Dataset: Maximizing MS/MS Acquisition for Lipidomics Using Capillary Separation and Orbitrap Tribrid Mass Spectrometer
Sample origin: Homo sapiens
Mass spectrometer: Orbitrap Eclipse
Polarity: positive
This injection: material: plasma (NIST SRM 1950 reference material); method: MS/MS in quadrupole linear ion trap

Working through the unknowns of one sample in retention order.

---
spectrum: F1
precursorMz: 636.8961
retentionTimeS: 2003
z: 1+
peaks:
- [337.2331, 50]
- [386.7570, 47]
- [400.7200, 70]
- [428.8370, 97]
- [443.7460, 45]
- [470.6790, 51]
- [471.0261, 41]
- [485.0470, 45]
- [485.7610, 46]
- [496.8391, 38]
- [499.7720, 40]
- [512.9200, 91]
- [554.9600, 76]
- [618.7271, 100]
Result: Reads as inorganic or metal-containing ion. (p = 0.65)

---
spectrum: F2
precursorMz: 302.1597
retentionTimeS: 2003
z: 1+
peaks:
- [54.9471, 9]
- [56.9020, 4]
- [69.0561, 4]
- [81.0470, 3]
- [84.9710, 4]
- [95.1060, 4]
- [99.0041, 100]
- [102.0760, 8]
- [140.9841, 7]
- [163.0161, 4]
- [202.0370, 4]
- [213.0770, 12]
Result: Composition C14H24NO6+; not identified further. A better scan would help confirm this. Some main peaks are unassigned, so the spectrum may be mixed.

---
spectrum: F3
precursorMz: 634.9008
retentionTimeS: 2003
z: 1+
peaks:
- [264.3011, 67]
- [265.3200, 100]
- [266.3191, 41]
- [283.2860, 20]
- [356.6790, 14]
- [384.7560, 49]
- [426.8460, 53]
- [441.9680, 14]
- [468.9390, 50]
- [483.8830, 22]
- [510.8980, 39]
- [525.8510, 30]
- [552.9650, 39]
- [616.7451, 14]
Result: Reads as inorganic or metal-containing ion. (p = 0.65)

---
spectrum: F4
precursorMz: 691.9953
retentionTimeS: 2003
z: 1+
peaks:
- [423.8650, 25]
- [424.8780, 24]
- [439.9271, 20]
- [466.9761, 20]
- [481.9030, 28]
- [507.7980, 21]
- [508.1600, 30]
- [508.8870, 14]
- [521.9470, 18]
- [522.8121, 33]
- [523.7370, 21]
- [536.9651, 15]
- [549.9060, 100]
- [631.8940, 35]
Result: Reads as inorganic or metal-containing ion. (p = 0.65)

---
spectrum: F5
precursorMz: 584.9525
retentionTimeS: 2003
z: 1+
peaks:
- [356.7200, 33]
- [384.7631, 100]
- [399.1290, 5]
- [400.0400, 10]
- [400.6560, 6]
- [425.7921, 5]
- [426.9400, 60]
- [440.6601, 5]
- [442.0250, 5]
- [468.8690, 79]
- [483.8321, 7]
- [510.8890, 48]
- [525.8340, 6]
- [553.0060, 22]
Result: Reads as inorganic or metal-containing ion. (p = 0.65)

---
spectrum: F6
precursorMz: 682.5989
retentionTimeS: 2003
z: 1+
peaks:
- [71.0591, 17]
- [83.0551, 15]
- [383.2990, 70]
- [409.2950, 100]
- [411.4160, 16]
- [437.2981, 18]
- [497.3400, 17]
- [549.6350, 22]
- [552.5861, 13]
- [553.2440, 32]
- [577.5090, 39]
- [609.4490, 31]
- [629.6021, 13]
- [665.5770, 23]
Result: Composition C41H80NO6+; not identified further. A better scan would help confirm this. Some main peaks are unassigned, so the spectrum may be mixed.

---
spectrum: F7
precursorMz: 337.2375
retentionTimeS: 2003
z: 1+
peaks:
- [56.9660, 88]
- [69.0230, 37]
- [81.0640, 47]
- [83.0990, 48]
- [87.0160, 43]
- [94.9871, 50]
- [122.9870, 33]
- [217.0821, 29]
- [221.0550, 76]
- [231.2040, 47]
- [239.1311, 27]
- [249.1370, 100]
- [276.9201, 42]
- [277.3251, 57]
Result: Tentative composition C20H33O4+. Some main peaks are unassigned, so the spectrum may be mixed.

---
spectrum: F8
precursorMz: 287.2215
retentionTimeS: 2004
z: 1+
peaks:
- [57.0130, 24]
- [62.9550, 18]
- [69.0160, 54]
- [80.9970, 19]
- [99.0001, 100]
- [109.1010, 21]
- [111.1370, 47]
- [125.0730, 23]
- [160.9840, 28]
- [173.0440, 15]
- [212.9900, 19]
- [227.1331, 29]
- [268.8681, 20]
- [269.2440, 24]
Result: Tentative composition C16H31O4+. Some main peaks are unassigned, so the spectrum may be mixed.

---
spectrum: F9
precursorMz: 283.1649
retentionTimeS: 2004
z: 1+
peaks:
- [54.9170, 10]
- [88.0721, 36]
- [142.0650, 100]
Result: Tentative composition C14H23N2O4+. A better scan would help confirm this. (p = 0.73).
Peak formulas, by exact mass: 142.0650 C10H8N+ (loss of C4H15NO4)
Chance of each structure for C7H11NO2 [2M+H]+: 1-morpholin-4-ylprop-2-en-1-one, C=CC(=O)N1CCOCC1: 24% | other: 76%

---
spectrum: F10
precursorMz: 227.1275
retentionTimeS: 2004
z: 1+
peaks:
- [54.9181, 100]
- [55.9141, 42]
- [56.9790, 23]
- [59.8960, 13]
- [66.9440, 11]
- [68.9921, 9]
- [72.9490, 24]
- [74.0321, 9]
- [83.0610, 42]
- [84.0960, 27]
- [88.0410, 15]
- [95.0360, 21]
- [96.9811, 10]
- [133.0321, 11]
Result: Composition C12H19O4+; not identified further. A better scan would help confirm this. Some main peaks are unassigned, so the spectrum may be mixed.

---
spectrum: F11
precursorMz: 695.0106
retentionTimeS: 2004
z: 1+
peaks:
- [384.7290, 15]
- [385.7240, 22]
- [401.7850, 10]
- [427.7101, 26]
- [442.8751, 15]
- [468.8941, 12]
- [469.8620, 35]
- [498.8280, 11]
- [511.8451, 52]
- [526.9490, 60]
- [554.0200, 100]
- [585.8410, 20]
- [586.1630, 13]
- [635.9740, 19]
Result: Reads as inorganic or metal-containing ion. (p = 0.65)

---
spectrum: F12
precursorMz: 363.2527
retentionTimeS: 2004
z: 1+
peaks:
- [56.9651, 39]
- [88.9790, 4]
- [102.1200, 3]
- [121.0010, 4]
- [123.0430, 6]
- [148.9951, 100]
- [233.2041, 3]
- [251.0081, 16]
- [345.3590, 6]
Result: Tentative composition C22H35O4+. Some main peaks are unassigned, so the spectrum may be mixed.

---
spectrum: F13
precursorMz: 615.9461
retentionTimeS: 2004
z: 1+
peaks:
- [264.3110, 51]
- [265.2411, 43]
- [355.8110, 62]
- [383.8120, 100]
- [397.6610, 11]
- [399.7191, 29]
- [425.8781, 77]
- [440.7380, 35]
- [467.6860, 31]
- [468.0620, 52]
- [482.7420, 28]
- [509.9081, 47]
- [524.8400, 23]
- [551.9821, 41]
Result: Reads as inorganic or metal-containing ion. (p = 0.65)

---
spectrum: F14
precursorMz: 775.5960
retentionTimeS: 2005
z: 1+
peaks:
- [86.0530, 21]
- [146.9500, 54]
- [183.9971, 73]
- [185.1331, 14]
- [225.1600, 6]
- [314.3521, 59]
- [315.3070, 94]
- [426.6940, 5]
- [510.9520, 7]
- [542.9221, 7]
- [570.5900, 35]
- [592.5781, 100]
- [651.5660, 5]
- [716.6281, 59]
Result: Probably PC 34:2, C42H80NO8P, as [M+NH4]+.

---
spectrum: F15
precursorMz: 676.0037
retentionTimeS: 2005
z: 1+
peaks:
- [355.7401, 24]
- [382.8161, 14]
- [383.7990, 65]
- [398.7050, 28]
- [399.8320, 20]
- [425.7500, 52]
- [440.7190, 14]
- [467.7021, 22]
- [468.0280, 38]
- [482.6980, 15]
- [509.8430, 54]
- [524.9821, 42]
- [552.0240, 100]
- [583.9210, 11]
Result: Reads as inorganic or metal-containing ion. (p = 0.65)

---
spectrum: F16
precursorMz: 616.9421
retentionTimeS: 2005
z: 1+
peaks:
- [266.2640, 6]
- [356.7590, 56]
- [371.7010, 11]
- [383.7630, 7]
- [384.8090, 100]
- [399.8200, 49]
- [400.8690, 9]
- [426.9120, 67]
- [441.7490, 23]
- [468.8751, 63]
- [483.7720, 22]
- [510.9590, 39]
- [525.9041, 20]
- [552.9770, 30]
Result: Reads as inorganic or metal-containing ion. (p = 0.65)

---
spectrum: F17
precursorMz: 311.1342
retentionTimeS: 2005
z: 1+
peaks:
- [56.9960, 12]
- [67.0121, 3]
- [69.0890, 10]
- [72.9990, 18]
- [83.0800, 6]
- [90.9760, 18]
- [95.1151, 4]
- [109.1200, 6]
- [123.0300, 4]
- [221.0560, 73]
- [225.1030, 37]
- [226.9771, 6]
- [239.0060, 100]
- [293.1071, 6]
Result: Reads as siloxane background ion. A better scan would help confirm this. (p = 0.93)

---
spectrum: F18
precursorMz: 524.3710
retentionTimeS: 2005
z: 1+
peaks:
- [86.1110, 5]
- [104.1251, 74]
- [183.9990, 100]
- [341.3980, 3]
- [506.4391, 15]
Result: Composition C26H55NO7P+; not identified further. A better scan would help confirm this.

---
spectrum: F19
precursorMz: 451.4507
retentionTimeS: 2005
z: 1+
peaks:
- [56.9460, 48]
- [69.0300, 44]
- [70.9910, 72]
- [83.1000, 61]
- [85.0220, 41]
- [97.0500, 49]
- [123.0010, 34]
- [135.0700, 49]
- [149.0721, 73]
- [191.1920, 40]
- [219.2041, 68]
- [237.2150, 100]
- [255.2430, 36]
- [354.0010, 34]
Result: Tentative composition C30H59O2+. Some main peaks are unassigned, so the spectrum may be mixed.

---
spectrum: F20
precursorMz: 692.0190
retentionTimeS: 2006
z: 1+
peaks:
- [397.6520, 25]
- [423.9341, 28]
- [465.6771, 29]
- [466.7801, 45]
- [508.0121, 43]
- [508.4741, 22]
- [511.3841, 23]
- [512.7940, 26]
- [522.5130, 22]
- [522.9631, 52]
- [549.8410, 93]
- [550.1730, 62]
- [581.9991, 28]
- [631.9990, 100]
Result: Reads as inorganic or metal-containing ion. (p = 0.65)

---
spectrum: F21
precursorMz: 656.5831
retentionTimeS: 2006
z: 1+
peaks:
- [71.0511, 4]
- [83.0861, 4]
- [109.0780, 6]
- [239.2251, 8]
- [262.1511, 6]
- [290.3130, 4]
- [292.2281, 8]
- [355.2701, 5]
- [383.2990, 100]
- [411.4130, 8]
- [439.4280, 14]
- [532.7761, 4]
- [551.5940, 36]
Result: Tentative composition C39H78NO6+. A better scan would help confirm this. Some main peaks are unassigned, so the spectrum may be mixed.

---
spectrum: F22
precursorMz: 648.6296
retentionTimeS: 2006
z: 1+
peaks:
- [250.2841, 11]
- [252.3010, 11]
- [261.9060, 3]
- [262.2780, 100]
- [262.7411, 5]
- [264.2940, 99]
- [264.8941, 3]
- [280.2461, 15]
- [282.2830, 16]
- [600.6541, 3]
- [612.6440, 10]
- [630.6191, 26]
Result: Tentative composition C42H82NO3+. Some main peaks are unassigned, so the spectrum may be mixed.

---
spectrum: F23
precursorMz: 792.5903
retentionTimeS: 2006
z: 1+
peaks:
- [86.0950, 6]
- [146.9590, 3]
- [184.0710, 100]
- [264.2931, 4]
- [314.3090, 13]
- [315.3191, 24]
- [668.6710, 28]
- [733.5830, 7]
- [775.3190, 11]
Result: Tentative composition C46H83NO7P+.

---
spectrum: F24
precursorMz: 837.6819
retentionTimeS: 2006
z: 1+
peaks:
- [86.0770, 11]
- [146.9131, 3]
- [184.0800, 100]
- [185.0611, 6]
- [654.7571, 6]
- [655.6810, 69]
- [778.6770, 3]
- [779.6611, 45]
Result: Composition C47H95N2NaO6P+; not identified further. A better scan would help confirm this. (p = 0.92).
Peak formulas, by exact mass: 779.6611 C46H93NaO5P+ (loss of CH2N2O) | 655.6810 C43H88N2Na+ (loss of C4H7O6P)

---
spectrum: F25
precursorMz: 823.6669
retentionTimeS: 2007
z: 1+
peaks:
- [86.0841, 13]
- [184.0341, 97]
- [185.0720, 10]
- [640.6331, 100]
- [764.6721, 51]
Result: Tentative composition C46H93N2NaO6P+. A better scan would help confirm this.

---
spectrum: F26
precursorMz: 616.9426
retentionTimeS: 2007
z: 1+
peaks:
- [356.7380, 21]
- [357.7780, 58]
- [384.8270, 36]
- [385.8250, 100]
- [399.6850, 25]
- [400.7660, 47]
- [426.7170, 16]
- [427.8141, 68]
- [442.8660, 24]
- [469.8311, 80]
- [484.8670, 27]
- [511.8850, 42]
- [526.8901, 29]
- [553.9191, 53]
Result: Reads as inorganic or metal-containing ion. (p = 0.65)

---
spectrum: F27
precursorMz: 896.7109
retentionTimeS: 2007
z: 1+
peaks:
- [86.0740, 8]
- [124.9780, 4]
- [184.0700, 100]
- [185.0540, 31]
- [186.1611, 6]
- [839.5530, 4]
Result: Tentative composition C52H99NO8P+.

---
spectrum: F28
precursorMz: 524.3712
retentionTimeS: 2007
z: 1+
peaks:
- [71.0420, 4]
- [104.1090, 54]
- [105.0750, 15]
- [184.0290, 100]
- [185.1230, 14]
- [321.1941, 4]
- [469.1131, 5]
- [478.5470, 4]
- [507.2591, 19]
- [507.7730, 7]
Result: Composition C26H55NO7P+; not identified further.

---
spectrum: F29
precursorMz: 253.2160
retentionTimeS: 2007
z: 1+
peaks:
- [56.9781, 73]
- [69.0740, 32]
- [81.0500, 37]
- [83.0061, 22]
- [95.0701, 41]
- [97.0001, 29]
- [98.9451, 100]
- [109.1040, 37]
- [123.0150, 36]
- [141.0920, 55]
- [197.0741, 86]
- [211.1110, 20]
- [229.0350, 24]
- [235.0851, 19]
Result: Tentative composition C16H29O2+. Some main peaks are unassigned, so the spectrum may be mixed.
